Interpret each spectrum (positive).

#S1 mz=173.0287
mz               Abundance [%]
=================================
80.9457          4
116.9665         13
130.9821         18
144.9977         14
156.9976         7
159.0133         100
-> Reads as magnesium adduct ion (MgC4H6N4ONa+).

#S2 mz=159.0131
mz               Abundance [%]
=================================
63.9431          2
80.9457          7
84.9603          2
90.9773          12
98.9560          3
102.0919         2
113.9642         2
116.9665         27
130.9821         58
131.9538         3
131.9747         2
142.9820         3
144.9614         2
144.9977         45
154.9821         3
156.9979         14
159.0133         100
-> Likely inorganic or metal-containing ion.

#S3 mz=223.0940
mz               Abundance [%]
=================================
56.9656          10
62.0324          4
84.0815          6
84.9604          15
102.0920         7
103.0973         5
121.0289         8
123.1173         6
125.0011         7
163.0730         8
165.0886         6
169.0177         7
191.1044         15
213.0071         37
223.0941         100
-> Mass differences fit C2H4O2 to 163.0730. Small ions: 123.1173 C9H15+. Formula: undetermined. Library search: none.

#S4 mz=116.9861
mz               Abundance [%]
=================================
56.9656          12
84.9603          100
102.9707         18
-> Likely inorganic or metal-containing ion.

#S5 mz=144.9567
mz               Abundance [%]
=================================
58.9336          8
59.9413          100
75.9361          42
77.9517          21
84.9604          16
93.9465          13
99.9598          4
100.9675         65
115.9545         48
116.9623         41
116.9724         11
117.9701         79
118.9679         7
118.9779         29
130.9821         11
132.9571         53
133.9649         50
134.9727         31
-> Likely inorganic or metal-containing ion.

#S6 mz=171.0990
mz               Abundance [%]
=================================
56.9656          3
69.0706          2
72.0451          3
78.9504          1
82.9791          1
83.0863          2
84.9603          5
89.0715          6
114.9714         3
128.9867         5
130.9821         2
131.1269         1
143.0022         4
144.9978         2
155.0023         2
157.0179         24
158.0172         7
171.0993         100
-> Formula: undetermined. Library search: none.

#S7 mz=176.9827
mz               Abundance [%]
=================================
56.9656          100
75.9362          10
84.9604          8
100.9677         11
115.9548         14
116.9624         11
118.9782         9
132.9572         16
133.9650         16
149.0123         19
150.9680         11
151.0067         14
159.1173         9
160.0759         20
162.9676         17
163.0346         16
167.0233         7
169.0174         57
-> Mass differences fit C2H4O2 to 116.9624. Formula: undetermined. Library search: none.

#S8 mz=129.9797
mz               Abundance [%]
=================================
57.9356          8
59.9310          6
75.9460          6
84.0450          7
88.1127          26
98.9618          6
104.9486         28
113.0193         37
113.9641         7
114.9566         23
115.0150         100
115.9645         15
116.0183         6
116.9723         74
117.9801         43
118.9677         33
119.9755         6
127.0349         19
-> Likely inorganic or metal-containing ion.

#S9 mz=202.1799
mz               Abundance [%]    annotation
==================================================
62.0609          14               C2H8NO+ loss of C9H16O
84.9603          5
85.0654          2
86.0972          2
102.0918         44               C5H12NO+ loss of C6H12O
123.1173         3                C9H15+ loss of C2H9NO2
146.1178         2                C7H16NO2+ loss of C4H8
163.0345         2
189.0172         2
202.1804         100              C11H24NO2+ precursor
-> [M+H]+ of C11H23NO2, probably 4-Hydroxy-1-(2-hydroxyethyl)-2,2,6,6-tetramethylpiperidine, CC1(C)CC(O)CC(C)(C)N1CCO.
Structure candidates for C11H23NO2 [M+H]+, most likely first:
- 4-Hydroxy-1-(2-hydroxyethyl)-2,2,6,6-tetramethylpiperidine, CC1(C)CC(O)CC(C)(C)N1CCO: 77%
- 1-(2-hydroxyethyl)-2,2,5,6-tetramethylpiperidin-4-ol, CC1C(O)CC(C)(C)N(CCO)C1C: 4%
- 1-(2-hydroxyethyl)-2,2,5,5-tetramethylpiperidin-4-ol, CC1(C)CN(CCO)C(C)(C)CC1O: 4%
- not listed: 15%

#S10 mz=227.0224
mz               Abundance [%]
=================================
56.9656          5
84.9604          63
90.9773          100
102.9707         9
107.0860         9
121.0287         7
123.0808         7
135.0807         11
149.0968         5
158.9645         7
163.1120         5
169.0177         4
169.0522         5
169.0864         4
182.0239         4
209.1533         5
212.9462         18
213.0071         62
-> Formula: undetermined. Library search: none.

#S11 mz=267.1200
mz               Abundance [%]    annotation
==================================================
53.0768          5
61.0443          4
74.9848          4                C3NaO+ loss of C9H20O4
81.0704          7                C6H9+ loss of C6H11NaO5
114.9163         5
123.0416         6                C5H8NaO2+ loss of C7H12O3
179.1045         8                C9H16NaO2+ loss of C3H4O3
209.0786         30               C9H14NaO4+ loss of C3H6O
267.1205         100              C12H20NaO5+ precursor
-> Ion formula probably C12H20NaO5+.

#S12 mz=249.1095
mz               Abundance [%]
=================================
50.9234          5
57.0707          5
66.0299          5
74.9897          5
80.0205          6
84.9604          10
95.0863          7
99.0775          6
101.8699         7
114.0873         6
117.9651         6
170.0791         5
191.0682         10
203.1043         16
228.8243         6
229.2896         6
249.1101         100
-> C12H18NaO4+; most likely C12H18O4 as [M+Na]+. No structure assigned.

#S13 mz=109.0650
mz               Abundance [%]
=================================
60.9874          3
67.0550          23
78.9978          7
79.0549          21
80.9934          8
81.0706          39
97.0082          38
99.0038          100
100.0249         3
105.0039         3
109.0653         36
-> Ion formula C7H9O+; adduct and structure open.

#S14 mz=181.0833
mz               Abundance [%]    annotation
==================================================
84.9604          13
121.1015         3
123.0420         100              C5H8NaO2+ loss of C3H6O
123.0809         7                C8H11O+ loss of H3NaO2
149.0235         5
159.0134         9
163.0395         3
181.0838         71               C8H14NaO3+ precursor
-> Ion formula probably C8H14NaO3+.
Structure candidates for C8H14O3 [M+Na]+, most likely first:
- 1-hydroxypropyl 2-methylbut-2-enoate, CC=C(C)C(=O)OC(O)CC: 27%
- 4-hydroxy-4-methylheptane-2,6-dione, CC(=O)CC(C)(O)CC(C)=O: 9%
- 1-hydroxypropyl 3-methylbut-2-enoate, CCC(O)OC(=O)C=C(C)C: 7%
- 6-hydroxy-6-methylheptane-2,4-dione, CC(=O)CC(=O)CC(C)(C)O: 6%
- not listed: 51%

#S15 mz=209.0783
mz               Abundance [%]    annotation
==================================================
56.9655          3
57.0707          2                C4H9+ loss of C5H5NaO4
59.9822          2
69.0752          2
70.0070          2
70.9147          2
84.9604          3
107.0861         4                C8H11+ loss of CH3NaO4
121.0627         5                C6H10NaO+ loss of C3H4O3
151.0755         3                C9H11O2+ loss of H3NaO2
153.0912         6
163.0733         3                C8H12NaO2+ loss of CH2O2
191.0680         3                C9H12NaO3+ loss of H2O
191.1061         2
209.0787         100              C9H14NaO4+ precursor
-> Ion formula probably C9H14NaO4+.

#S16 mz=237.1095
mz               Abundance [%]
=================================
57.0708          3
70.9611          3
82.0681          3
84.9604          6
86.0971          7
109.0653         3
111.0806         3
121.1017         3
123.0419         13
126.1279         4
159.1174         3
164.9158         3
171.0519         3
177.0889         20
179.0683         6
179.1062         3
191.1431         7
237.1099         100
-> Mass differences fit C2H4O2 to 177.0889. Small ions: 121.1017 C9H13+, 57.0708 C4H9+. Formula: undetermined. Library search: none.

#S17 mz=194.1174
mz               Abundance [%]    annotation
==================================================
58.0660          16               C3H8N+ loss of C8H8O2
64.9782          2
84.9604          31
102.9708         5
107.0498         2
135.0443         50               C8H7O2+ loss of C3H9N
194.1178         100              C11H16NO2+ precursor
-> [M]+ of C11H16NO2; best candidate, uncertain: (4-carboxyphenyl)methyl-trimethylazanium, C[N+](C)(C)Cc1ccc(C(=O)O)cc1.
Structure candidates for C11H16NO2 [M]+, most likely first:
- (4-carboxyphenyl)methyl-trimethylazanium, C[N+](C)(C)Cc1ccc(C(=O)O)cc1: 53%
- (3-carboxyphenyl)methyl-trimethylazanium, C[N+](C)(C)Cc1cccc(C(=O)O)c1: 5%
- not listed: 42%

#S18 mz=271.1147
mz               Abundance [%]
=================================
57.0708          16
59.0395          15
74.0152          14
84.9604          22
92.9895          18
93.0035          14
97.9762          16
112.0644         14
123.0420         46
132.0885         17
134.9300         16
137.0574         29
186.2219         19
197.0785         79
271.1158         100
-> Small ions: 57.0708 C4H9+. Formula: undetermined. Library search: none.

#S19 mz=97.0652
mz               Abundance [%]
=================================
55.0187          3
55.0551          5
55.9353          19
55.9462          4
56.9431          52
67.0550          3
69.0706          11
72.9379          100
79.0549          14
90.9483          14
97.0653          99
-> Ion formula probably C6H9O+. This spectrum alone may not be enough to confirm it. Some main peaks are unassigned, so the spectrum may be mixed.

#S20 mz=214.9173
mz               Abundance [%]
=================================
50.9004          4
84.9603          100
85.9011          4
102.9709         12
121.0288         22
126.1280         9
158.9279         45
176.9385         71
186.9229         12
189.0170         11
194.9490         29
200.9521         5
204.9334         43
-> Likely inorganic or metal-containing ion.

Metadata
Mass spectrometer: Q Exactive
Preparation in this study: Chemical standards in a 96-well plate analysed by LC-MS/MS on a Q Exactive, positive mode.
Method: positive mode, Q Exactive
Run type: standard
Material: chemical standard
Title: MSMS-Chooser - GNPS00004
Keywords: GNPS, MSMS-Chooser, Chemical Standards
Repository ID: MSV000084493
